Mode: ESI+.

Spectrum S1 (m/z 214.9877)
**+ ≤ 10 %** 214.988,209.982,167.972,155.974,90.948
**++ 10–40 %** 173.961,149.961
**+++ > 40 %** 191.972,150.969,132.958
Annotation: Reads as inorganic or metal-containing ion. Retention 299 s.

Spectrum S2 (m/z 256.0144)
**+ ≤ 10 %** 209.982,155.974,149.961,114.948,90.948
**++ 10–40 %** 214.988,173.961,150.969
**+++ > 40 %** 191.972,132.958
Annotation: Reads as inorganic or metal-containing ion. Retention 304 s.

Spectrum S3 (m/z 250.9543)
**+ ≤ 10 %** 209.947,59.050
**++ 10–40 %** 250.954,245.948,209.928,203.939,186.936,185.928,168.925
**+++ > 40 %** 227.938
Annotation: Reads as inorganic or metal-containing ion. Retention 309 s.

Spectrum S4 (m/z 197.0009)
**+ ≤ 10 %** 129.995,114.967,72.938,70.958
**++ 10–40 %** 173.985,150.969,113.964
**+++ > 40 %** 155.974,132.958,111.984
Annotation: Reads as inorganic or metal-containing ion. Retention 316 s.

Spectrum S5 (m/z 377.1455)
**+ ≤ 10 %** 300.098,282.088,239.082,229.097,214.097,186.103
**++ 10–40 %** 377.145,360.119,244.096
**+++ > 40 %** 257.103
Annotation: [M+H]+ of C17H20N4O6, probably Riboflavin, Cc1cc2nc3c(=O)[nH]c(=O)nc-3n(CC(O)C(O)C(O)CO)c2cc1C. Class: Pteridines and derivatives. Retention 320 s.
Peaks:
  186.103 = C11H12N3+
  214.097 = C12H12N3O+
  229.097 = C13H13N2O2+
  244.096 = C12H12N4O2+•
  257.103 = C13H13N4O2+
  282.088 = C15H12N3O3+
  360.119 = C17H18N3O6+
  377.145 = precursor
Candidates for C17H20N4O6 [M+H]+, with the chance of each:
  Riboflavin, Cc1cc2nc3c(=O)[nH]c(=O)nc-3n(CC(O)C(O)C(O)CO)c2cc1C, p=0.81
  other, p=0.19

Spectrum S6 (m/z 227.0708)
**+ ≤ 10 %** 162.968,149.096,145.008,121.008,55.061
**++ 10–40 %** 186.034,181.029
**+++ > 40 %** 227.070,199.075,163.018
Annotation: Ion formula probably C14H11O3+. Retention 325 s.
Peaks:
  199.075 = C13H11O2+
  227.070 = precursor
Candidates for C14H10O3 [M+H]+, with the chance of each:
  Dithranol, O=C1c2c(O)cccc2Cc2cccc(O)c21, p=0.42
  other, p=0.58

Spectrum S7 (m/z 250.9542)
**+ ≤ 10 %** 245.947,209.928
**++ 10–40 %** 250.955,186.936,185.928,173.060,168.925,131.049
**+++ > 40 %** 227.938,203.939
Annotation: Reads as inorganic or metal-containing ion. Retention 337 s.

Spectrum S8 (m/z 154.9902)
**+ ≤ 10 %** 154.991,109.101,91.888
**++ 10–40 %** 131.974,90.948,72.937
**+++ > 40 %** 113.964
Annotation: Reads as inorganic or metal-containing ion. Retention 343 s.

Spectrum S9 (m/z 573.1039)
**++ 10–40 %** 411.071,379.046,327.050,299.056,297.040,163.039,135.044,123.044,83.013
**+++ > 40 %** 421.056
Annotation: Likely formula C30H20O12 ([M+H]+, ion C30H21O12+). Retention 347 s.
Peaks:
  83.013 = C4H3O2+
  123.044 = C7H7O2+
  135.044 = C8H7O2+
  163.039 = C9H7O3+
  297.040 = C16H9O6+
  299.056 = C16H11O6+
  327.050 = C17H11O7+
  379.046 = C20H11O8+
  411.071 = C21H15O9+
  421.056 = C22H13O9+
Candidates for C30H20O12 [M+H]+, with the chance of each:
  O=C1CC(c2ccc(O)c(O)c2)Oc2c1c(O)cc(O)c2-c1cc(-c2cc(=O)c3c(O)cc(O)cc3o2)cc(O)c1O, p=0.07
  O=C1CC(c2ccc(O)c(O)c2)Oc2cc(O)c(-c3c(-c4cc(=O)c5c(O)cc(O)cc5o4)ccc(O)c3O)c(O)c21, p=0.03
  other, p=0.90

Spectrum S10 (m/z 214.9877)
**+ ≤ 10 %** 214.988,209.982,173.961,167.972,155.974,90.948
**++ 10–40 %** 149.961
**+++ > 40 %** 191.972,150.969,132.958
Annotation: Reads as inorganic or metal-containing ion. Retention 351 s.

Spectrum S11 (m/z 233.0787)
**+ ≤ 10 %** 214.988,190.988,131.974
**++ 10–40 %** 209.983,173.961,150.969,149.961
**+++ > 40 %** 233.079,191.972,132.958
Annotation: Reads as inorganic or metal-containing ion. Retention 365 s.

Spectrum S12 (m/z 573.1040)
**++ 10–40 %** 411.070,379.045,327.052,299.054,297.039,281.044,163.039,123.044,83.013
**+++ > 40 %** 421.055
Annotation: Likely formula C30H20O12 ([M+H]+, ion C30H21O12+). Retention 368 s.
Peaks:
  83.013 = C4H3O2+
  123.044 = C7H7O2+
  163.039 = C9H7O3+
  281.044 = C16H9O5+
  297.039 = C16H9O6+
  379.045 = C20H11O8+
  411.070 = C21H15O9+
  421.055 = C22H13O9+
Candidates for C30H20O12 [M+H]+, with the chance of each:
  O=C1CC(c2ccc(O)c(O)c2)Oc2c1c(O)cc(O)c2-c1cc(-c2cc(=O)c3c(O)cc(O)cc3o2)cc(O)c1O, p=0.07
  O=C1CC(c2ccc(O)c(O)c2)Oc2cc(O)c(-c3c(-c4cc(=O)c5c(O)cc(O)cc5o4)ccc(O)c3O)c(O)c21, p=0.03
  other, p=0.90

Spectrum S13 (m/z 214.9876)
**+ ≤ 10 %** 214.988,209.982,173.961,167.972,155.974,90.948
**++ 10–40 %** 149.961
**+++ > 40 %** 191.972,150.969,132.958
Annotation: Reads as inorganic or metal-containing ion. Retention 377 s.

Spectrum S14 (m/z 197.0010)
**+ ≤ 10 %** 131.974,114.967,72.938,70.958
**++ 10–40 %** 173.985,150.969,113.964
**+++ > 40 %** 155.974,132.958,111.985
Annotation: Reads as inorganic or metal-containing ion. Retention 379 s.

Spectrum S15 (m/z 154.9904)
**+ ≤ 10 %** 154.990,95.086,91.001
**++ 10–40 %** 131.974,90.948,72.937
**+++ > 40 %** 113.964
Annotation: Reads as inorganic or metal-containing ion. Retention 379 s.

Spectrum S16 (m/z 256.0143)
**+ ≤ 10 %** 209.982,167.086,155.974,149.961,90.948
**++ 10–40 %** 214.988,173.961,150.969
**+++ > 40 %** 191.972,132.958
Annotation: Reads as inorganic or metal-containing ion. Retention 397 s.

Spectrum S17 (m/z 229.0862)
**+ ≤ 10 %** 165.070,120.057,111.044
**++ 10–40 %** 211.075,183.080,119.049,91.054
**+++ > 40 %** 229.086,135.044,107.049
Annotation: [M+H]+ of C14H12O3, probably O=C1C=C(C=Cc2ccc(O)cc2)C=C(O)C1. Class: Stilbenes. Retention 398 s.
Peaks:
  91.054 = C7H7+ benzyl/tropylium
  107.049 = C7H7O+
  111.044 = C6H7O2+
  119.049 = C8H7O+
  135.044 = C8H7O2+
  165.070 = C13H9+
  183.080 = C13H11O+
  211.075 = C14H11O2+
  229.086 = precursor
Candidates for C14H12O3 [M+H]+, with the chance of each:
  O=C1C=C(C=Cc2ccc(O)cc2)C=C(O)C1, p=0.75
  other, p=0.25

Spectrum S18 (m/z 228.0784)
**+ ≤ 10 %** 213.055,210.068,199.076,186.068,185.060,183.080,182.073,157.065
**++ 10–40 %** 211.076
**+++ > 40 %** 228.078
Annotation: Likely calcium adduct ion: CaC8H16N2O3+. Retention 402 s.

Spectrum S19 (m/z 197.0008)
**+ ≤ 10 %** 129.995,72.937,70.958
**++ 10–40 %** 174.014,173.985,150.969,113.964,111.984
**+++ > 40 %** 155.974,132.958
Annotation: Reads as inorganic or metal-containing ion. Retention 405 s.

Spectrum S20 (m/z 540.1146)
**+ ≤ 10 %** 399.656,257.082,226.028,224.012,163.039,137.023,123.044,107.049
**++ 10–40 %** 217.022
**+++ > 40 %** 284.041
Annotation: Unassigned. Retention 408 s.

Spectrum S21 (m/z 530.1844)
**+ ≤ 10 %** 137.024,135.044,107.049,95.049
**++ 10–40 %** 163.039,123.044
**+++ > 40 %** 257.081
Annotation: Ranked ion formulas (unconfirmed): C21H33NNaO13+ 0.39. Retention 409 s.

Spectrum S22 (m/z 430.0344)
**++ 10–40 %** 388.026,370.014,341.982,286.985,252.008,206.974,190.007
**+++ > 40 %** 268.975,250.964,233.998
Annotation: Mass differences fit C2H4O2 to 370.014. Retention 410 s.

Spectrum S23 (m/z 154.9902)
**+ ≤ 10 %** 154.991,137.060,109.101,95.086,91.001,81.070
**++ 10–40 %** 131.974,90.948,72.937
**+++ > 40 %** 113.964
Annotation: Reads as inorganic or metal-containing ion. Retention 411 s.

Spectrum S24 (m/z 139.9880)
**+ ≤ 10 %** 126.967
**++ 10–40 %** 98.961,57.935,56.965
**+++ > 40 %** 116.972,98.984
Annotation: Reads as inorganic or metal-containing ion. Retention 412 s.

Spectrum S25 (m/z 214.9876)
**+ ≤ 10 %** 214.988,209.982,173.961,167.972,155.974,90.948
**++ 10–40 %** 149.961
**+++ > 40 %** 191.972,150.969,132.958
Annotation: Reads as inorganic or metal-containing ion. Retention 413 s.

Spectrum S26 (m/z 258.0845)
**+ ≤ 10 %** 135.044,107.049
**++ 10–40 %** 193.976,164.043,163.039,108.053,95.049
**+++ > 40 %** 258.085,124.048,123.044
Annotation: [M+H]+ of C15H12O4, probably Dihydrodaidzein, O=C1c2ccc(O)cc2OCC1c1ccc(O)cc1. Class: Isoflavonoids. What was isolated is the M+1 isotope of that ion. Retention 413 s.

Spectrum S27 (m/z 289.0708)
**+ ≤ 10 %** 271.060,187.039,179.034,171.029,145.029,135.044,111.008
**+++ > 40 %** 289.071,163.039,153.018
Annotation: [M+H]+ of C15H12O6; probably Eriodictyol, O=C1CC(c2ccc(O)c(O)c2)Oc2cc(O)cc(O)c21 or a near isomer. Retention 418 s.
Peaks:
  145.029 = C9H5O2+
  153.018 = C7H5O4+
  163.039 = C9H7O3+
  179.034 = C9H7O4+
  271.060 = C15H11O5+
  289.071 = precursor
Candidates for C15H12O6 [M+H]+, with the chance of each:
  Eriodictyol, O=C1CC(c2ccc(O)c(O)c2)Oc2cc(O)cc(O)c21, p=0.47
  2',3,4,4',6'-pentahydroxychalcone, O=C(C=Cc1ccc(O)c(O)c1)c1c(O)cc(O)cc1O, p=0.22
  other, p=0.31

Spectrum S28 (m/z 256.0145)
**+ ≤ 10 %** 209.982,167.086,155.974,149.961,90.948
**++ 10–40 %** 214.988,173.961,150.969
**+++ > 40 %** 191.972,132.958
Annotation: Reads as inorganic or metal-containing ion. Retention 421 s.

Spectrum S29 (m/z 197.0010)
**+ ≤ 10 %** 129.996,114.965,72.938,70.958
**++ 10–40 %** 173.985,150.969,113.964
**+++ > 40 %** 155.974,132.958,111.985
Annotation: Reads as inorganic or metal-containing ion. Retention 427 s.

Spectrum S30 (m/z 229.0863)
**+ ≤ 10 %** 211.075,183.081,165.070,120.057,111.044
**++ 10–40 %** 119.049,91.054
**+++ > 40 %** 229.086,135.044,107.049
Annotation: [M+H]+ of C14H12O3, probably O=C1C=C(C=Cc2ccc(O)cc2)C=C(O)C1. Class: Stilbenes. Retention 433 s.
Peaks:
  91.054 = C7H7+ benzyl/tropylium
  107.049 = C7H7O+
  111.044 = C6H7O2+
  119.049 = C8H7O+
  135.044 = C8H7O2+
  165.070 = C13H9+
  183.081 = C13H11O+
  211.075 = C14H11O2+
  229.086 = precursor
Candidates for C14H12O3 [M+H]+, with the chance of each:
  O=C1C=C(C=Cc2ccc(O)cc2)C=C(O)C1, p=0.75
  other, p=0.25

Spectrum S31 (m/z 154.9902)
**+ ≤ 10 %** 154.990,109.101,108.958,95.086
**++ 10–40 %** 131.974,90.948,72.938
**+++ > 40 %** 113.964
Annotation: Reads as inorganic or metal-containing ion. Retention 437 s.

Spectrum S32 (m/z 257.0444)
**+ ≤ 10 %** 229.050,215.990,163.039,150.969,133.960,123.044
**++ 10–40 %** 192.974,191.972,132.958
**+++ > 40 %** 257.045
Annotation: Reads as inorganic or metal-containing ion. Retention 438 s.

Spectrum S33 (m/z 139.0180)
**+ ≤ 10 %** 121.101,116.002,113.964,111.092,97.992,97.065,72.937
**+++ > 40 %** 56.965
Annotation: Likely calcium adduct ion: CaC4H7N2O+. Retention 440 s.

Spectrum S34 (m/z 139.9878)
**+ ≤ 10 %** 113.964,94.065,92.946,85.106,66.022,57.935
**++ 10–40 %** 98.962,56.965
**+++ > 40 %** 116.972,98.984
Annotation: Reads as inorganic or metal-containing ion. Retention 447 s.

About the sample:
Organism or sample type: Slackia isoflavoniconvertens
Acquired on: Q Exactive
Study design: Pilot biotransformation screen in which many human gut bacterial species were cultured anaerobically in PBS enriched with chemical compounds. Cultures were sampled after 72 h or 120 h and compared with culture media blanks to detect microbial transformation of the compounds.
Medium: PBS 1x enriched with chemical compounds
Extract: methanol-water 1:1
Time: 72 h
Material: bacterial culture
Setting: anaerobic
Method: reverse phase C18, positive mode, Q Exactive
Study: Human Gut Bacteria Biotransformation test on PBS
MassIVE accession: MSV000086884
